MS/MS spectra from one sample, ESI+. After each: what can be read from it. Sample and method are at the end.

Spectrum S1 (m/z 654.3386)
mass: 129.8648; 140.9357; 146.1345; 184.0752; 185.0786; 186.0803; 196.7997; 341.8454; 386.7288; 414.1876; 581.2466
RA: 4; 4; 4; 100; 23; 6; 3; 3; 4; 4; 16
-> Ion formula probably C33H54NO8P2+. A better scan would help confirm this. Confidence 0.74. Retention time: 28.4 min.

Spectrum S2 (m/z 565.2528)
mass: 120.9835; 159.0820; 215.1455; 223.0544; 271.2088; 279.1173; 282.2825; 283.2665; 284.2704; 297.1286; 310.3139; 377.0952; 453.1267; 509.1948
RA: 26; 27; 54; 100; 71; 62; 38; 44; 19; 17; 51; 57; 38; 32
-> Fragment formulas: 271.2088 C19H27O+, 223.0544 C11H12O3P+. Ion formula probably C29H43O7P2+. Confidence 0.55. Retention time: 28.6 min.

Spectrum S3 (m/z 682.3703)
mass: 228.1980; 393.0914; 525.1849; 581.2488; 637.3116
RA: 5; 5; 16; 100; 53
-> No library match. Candidate ion formulas, none certain: C31H56NO15+ (score 0.34, explains 92%). Mass differences fit C2H7N to 637.3116. Retention time: 28.7 min.

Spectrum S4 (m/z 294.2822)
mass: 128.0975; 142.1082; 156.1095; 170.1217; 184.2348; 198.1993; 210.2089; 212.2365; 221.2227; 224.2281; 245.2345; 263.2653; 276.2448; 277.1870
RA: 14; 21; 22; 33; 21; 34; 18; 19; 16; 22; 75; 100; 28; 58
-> Ion formula probably C19H36NO+. Some main peaks are unassigned, so the spectrum may be mixed. Retention time: 28.8 min.

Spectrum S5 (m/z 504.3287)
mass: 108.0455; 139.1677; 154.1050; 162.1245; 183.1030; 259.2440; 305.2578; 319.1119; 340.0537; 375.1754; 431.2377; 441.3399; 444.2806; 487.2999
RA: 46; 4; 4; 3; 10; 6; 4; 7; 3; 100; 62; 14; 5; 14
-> Assigned ions: 431.2377 C25H36O4P+, 375.1754 C21H28O4P+. Ion formula probably C29H47NO4P+. Confidence 0.80. Retention time: 28.8 min.

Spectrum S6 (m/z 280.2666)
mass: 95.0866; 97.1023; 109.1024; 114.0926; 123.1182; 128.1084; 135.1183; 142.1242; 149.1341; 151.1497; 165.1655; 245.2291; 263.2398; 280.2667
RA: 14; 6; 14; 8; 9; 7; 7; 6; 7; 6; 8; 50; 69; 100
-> Fragments: 263.2398 C18H31O+, 245.2291 C18H29+, 109.1024 C8H13+, 95.0866 C7H11+. A weak lead: FA 18:2 amide, C18H33NO, [M+H]+. Confidence 0.64. Retention time: 28.8 min.

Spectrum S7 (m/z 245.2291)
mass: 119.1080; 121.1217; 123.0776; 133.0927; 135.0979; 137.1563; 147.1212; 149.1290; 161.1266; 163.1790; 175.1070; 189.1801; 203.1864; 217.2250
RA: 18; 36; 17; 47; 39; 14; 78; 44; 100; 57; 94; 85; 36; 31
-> Ion formula probably C18H29+. A better scan would help confirm this. Some main peaks are unassigned, so the spectrum may be mixed. Retention time: 28.8 min.

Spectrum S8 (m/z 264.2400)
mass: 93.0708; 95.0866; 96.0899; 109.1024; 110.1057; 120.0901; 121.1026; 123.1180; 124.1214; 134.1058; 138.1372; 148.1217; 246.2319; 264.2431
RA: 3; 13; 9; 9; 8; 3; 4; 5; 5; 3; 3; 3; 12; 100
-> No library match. No formula scored well. Retention time: 28.9 min.

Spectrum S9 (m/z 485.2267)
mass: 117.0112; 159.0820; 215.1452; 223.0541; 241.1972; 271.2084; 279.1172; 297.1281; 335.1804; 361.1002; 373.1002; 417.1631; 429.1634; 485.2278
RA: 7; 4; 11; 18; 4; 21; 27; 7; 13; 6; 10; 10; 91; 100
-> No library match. No formula scored well. Mass differences fit C4H8 to 429.1634, C5H8 to 417.1631. Retention time: 28.9 min.

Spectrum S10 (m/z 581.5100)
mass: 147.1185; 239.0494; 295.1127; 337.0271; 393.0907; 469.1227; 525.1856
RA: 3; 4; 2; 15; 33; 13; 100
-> Ion formula probably C36H66N2NaO2+. Another ion of the same compound would help confirm this. Retention time: 29.0 min.

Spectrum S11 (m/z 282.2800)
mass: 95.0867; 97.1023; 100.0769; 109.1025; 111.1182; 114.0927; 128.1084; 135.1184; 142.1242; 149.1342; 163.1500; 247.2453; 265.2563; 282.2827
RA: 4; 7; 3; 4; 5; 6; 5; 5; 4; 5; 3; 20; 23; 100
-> Main product ions: 265.2563 C18H33O+, 247.2453 C18H31+. A weak lead: FA 18:1 amide, C18H35NO, [M+H]+. Confidence 0.53. Retention time: 29.0 min.

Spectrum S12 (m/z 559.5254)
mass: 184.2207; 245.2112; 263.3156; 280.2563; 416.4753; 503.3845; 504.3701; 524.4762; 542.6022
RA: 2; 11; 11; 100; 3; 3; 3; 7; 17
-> Ion formula probably C36H67N2O2+. A better scan would help confirm this. Confidence 0.80. Retention time: 29.0 min.

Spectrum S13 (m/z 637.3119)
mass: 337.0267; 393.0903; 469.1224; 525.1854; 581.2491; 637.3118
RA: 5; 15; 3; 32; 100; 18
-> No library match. Candidate ion formulas, none certain: C29H49O15+ (score 0.43, explains 96%). Mass differences fit C4H8 to 581.2491. Retention time: 29.1 min.

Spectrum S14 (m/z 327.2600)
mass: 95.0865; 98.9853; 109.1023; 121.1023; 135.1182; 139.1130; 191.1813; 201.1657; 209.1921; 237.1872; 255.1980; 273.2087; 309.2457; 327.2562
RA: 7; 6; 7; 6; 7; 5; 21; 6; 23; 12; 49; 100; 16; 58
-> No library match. No formula scored well. Fragments with one fitting formula: 135.1182 C10H15+, 109.1023 C8H13+, 95.0865 C7H11+. Retention time: 29.2 min.

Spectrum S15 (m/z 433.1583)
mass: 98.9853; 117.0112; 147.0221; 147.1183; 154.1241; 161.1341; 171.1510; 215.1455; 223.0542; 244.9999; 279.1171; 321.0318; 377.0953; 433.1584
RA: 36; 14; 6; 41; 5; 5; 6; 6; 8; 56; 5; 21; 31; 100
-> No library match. No formula scored well. Mass differences fit C4H8 to 377.0953. Fragments with one fitting formula: 161.1341 C12H17+, 147.1183 C11H15+. Retention time: 29.2 min.

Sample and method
Organism: Mus musculus
Acquired on: LTQ Orbitrap Velos
Study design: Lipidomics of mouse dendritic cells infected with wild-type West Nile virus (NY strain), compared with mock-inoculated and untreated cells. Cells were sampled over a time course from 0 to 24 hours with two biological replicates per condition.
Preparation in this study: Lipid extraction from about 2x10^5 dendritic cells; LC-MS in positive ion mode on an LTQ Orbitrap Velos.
Sample: material: dendritic cells; time: 0 h; treatment: untreated; method: lipidomics, positive mode, LTQ Orbitrap Velos
Data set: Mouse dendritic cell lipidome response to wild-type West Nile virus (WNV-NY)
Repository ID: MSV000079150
